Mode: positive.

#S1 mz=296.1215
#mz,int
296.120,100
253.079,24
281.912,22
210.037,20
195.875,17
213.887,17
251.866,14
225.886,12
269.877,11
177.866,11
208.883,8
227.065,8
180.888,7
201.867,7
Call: [M+H]+ of C17H17N3S: c1ccc2c(c1)N=C(N1CCNCC1)c1ccccc1S2, or an isomer much like it. The spectrum may be mixed. Eluted at 543 s. CE 32.

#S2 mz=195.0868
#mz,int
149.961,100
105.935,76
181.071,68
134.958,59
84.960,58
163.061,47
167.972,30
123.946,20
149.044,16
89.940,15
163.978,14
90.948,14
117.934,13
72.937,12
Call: Best ion formula, uncertain: C7H15O6+. May be an in-source fragment. Some main peaks are unassigned, so the spectrum may be mixed. The spectrum may be mixed. Eluted at 545 s. CE 32.

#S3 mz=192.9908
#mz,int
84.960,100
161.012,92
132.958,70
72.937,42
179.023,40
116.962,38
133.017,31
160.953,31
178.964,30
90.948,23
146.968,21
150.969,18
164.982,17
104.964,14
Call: Likely inorganic or metal-containing ion. Estimated probability 0.80. The spectrum may be mixed. Eluted at 544 s. CE 32.

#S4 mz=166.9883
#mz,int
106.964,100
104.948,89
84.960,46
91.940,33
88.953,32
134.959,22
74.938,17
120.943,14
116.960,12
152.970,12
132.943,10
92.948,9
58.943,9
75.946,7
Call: Likely inorganic or metal-containing ion. Estimated probability 0.80. The spectrum may be mixed. Eluted at 542 s. CE 32.

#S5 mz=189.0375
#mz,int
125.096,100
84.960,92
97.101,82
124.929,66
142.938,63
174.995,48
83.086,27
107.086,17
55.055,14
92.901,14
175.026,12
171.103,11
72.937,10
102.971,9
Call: Likely inorganic or metal-containing ion. Estimated probability 0.80. The spectrum may be mixed. Eluted at 545 s. CE 32.

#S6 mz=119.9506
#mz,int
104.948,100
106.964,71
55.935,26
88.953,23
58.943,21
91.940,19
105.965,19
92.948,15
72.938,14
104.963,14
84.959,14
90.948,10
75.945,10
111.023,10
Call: Likely inorganic or metal-containing ion. Estimated probability 0.80. The spectrum may be mixed. Eluted at 544 s. CE 32.

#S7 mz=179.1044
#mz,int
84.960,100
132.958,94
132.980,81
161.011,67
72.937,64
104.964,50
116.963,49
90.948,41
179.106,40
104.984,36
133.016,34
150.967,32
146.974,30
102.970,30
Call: Best ion formula, uncertain: C9H16NaO2+. This ion alone may not settle the call. Some main peaks are unassigned, so the spectrum may be mixed. The spectrum may be mixed. Eluted at 544 s. CE 32.

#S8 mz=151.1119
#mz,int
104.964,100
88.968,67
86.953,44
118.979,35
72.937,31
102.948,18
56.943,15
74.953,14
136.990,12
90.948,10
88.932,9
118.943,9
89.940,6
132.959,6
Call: Best ion formula, uncertain: C10H15O+. The call may need more than this one scan. Some main peaks are unassigned, so the spectrum may be mixed. The spectrum may be mixed. Eluted at 542 s. CE 32.

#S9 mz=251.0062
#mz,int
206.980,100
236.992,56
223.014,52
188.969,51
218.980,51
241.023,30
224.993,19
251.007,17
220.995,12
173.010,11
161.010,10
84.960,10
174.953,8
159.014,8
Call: Precursor loses CH4O to 218.980. The spectrum may be mixed. Eluted at 543 s. CE 32.

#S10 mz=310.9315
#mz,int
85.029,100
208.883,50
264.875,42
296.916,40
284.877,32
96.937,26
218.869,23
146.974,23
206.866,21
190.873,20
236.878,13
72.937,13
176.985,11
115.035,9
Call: Likely inorganic or metal-containing ion. Estimated probability 0.80. The spectrum may be mixed. Eluted at 543 s. CE 32.

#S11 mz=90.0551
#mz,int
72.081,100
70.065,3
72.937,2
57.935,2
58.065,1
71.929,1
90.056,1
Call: Best ion formula, uncertain: C3H8NO2+. Some main peaks are unassigned, so the spectrum may be mixed. The spectrum may be mixed. Eluted at 543 s. CE 32.

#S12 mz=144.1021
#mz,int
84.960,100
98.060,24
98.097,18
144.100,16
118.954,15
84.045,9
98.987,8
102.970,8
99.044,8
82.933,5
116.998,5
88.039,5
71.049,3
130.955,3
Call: The ion is C7H14NO2+. Some main peaks are unassigned, so the spectrum may be mixed. The spectrum may be mixed. Eluted at 542 s. CE 32.

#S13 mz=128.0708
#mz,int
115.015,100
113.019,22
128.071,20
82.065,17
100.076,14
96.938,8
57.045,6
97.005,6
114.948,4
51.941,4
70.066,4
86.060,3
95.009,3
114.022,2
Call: The ion is C6H10NO2+. A better scan would help confirm this. Some main peaks are unassigned, so the spectrum may be mixed. The spectrum may be mixed. Eluted at 543 s. CE 32.

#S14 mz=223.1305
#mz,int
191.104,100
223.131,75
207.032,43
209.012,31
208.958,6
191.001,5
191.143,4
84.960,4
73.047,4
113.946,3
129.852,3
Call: Ion C11H20NaO3+, likely [M+Na]+ of C11H20O3; structure open. Estimated probability 0.80. The spectrum may be mixed. Eluted at 544 s. CE 32.
Fragment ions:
191.104 C10H16NaO2+ (CH4O lost)
223.131 precursor

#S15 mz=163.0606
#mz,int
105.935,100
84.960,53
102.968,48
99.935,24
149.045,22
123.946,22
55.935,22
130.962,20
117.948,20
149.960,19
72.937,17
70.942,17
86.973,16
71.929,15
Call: Likely inorganic or metal-containing ion. Estimated probability 0.80. The spectrum may be mixed. Eluted at 543 s. CE 32.

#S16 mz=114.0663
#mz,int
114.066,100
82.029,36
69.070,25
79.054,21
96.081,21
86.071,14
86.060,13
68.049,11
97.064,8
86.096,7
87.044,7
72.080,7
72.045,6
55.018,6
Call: The ion is C4H8N3O+. May be an in-source fragment. The spectrum may be mixed. Eluted at 544 s. CE 32.

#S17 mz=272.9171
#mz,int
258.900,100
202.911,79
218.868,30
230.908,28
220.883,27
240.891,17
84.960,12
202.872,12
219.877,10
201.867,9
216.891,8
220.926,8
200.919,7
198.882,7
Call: Likely inorganic or metal-containing ion. Estimated probability 0.80. The spectrum may be mixed. Eluted at 542 s. CE 32.

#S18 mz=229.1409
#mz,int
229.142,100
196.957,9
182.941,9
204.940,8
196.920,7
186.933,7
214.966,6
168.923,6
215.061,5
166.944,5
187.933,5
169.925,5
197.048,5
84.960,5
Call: Likely inorganic or metal-containing ion. Estimated probability 0.80. The spectrum may be mixed. Eluted at 543 s. CE 32.

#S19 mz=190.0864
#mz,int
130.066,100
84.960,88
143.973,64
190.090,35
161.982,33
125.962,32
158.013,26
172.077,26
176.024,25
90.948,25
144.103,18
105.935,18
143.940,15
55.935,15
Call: [M+H]+ of C11H11NO2; best candidate, uncertain: Indole-3-propionic acid, O=C(O)CCc1c[nH]c2ccccc12. Some main peaks are unassigned, so the spectrum may be mixed. The spectrum may be mixed. Eluted at 544 s. CE 32.

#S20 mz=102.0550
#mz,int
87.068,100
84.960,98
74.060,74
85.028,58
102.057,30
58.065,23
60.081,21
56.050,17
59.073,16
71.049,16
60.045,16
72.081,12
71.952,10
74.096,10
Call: Ion C4H8NO2+, likely [M+H]+ of C4H7NO2; structure open. The spectrum may be mixed. Eluted at 542 s. CE 32.

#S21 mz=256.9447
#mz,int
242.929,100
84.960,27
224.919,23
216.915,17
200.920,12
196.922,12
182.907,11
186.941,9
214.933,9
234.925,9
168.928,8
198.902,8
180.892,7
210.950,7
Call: Likely inorganic or metal-containing ion. Estimated probability 0.80. The spectrum may be mixed. Eluted at 543 s. CE 32.

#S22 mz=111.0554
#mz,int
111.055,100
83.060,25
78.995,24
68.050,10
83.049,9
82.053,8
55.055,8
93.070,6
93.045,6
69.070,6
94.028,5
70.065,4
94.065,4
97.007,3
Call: Ion C5H7N2O+, likely [M+H]+ of C5H6N2O; structure open. Estimated probability 0.85. The spectrum may be mixed. Eluted at 544 s. CE 32.
Fragment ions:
55.055 C4H7+ (CN2O lost)
68.050 C4H6N+ (HNCO lost)
83.060 C4H7N2+ (CO lost)
93.045 C5H5N2+ (H2O lost)
94.028 C5H4NO+ (NH3 lost)
111.055 precursor
Candidates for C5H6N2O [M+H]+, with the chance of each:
0.44 Imidazole-4-acetaldehyde, O=CCc1c[nH]cn1
0.56 something else

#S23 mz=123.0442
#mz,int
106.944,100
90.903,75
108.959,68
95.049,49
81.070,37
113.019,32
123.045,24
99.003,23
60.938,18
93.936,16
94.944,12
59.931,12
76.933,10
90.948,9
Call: Best ion formula, uncertain: C7H7O2+. May be an in-source fragment. Some main peaks are unassigned, so the spectrum may be mixed. The spectrum may be mixed. Eluted at 544 s. CE 32.

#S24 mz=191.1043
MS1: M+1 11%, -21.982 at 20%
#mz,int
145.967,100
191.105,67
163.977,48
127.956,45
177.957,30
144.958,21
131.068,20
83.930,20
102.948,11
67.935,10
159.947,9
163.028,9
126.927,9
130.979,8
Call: Likely inorganic or metal-containing ion. Estimated probability 0.80. Eluted at 543 s. CE 32.

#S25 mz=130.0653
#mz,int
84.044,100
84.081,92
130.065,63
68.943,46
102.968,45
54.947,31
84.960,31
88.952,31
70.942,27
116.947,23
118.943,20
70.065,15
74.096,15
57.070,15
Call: Not annotated. The spectrum may be mixed. Eluted at 545 s. CE 32.

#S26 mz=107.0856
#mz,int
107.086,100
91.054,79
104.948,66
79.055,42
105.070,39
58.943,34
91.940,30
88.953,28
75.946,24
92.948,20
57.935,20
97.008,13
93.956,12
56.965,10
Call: The ion is C8H11+. May be an in-source fragment. The spectrum may be mixed. Eluted at 542 s. CE 32.

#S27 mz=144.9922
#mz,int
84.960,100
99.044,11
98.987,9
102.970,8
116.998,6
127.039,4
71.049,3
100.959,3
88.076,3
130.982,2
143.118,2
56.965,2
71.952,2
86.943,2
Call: Likely inorganic or metal-containing ion. A better scan would help confirm this. Estimated probability 0.78. The spectrum may be mixed. Eluted at 542 s. CE 32.

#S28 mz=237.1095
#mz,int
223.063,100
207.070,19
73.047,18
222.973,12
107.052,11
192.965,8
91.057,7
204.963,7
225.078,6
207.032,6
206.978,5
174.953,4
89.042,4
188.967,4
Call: Likely siloxane background ion. Estimated probability 0.95. The spectrum may be mixed. Eluted at 543 s. CE 32.

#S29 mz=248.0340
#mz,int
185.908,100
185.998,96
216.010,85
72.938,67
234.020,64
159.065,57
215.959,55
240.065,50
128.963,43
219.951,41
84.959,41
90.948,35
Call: Likely inorganic or metal-containing ion. Estimated probability 0.80. Eluted at 545 s. CE 32.

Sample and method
Species: Homo sapiens
Instrument: Thermo Q Exactive HF-X Orbitrap
Study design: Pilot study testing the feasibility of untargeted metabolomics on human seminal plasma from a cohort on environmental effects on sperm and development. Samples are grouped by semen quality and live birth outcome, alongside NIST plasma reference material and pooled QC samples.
Run details: material: NIST SRM 1950 blood plasma; run type: standard; chromatography: Reversed phase; Acquity UPLC HSS T3 C18 (100 x 2.1mm, 1.8um)
Dataset: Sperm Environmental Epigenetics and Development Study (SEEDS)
